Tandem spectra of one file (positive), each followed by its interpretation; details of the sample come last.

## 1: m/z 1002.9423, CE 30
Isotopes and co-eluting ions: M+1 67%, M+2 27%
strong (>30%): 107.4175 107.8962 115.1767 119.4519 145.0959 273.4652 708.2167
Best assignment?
Best ion formula, uncertain: C64H124NO6+. Some main peaks are unassigned, so the spectrum may be mixed. Observed at 1290 s.

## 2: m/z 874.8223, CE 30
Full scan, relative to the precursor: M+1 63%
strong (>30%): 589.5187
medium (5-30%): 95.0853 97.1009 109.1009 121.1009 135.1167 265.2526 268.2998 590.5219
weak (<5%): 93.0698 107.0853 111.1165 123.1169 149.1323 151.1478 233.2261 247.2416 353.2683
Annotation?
Best ion formula, uncertain: C56H108NO5+. Observed at 1290 s.
Peak assignments: m/z 589.5187 C38H69O4+ | m/z 268.2998 C18H38N+ | m/z 265.2526 C18H33O+ | m/z 135.1167 C10H15+ | m/z 121.1009 C9H13+ | m/z 109.1009 C8H13+ | m/z 97.1009 C7H13+ | m/z 95.0853 C7H11+

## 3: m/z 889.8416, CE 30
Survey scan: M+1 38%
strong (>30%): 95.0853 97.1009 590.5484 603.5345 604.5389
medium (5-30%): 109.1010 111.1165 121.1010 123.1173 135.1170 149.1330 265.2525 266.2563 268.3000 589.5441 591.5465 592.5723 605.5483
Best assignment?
Ion formula C57H110NO5+; adduct and structure open. Likely class: Glycerolipids. What was isolated is the M+1 isotope of that ion. (p = 0.96). Observed at 1291 s.

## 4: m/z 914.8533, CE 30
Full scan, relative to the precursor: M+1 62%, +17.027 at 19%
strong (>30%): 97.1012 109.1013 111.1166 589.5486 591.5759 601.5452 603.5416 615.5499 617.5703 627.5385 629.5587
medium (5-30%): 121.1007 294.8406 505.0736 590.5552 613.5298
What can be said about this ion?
Best ion formula, uncertain: C59H112NO5+. A better scan would help confirm this. Observed at 1291 s.

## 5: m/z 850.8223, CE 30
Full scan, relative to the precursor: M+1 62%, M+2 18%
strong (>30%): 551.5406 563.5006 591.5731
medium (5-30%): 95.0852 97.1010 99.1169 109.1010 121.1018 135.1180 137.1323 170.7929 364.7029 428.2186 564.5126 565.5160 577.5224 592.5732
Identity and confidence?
Ion formula C54H108NO5+; adduct and structure open. Observed at 1291 s.

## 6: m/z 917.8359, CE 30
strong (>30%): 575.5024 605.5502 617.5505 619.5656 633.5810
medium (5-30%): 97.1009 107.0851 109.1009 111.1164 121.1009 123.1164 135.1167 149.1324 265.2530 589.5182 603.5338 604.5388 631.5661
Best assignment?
Best ion formula, uncertain: C58H110NO6+. The spectrum may be mixed. Observed at 1291 s.

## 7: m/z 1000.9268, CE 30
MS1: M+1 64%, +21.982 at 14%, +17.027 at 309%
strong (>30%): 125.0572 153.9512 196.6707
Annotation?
Best ion formula, uncertain: C64H122NO6+. A better scan would help confirm this. Some main peaks are unassigned, so the spectrum may be mixed. Observed at 1291 s.

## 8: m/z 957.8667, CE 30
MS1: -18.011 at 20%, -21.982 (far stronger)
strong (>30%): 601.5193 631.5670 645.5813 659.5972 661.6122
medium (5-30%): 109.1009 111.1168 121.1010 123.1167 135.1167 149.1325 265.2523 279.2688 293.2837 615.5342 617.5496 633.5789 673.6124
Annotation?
Best ion formula, uncertain: C61H114NO6+. Observed at 1291 s.

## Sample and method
Instrument: Thermo Orbitrap ID-X Tribrid
Run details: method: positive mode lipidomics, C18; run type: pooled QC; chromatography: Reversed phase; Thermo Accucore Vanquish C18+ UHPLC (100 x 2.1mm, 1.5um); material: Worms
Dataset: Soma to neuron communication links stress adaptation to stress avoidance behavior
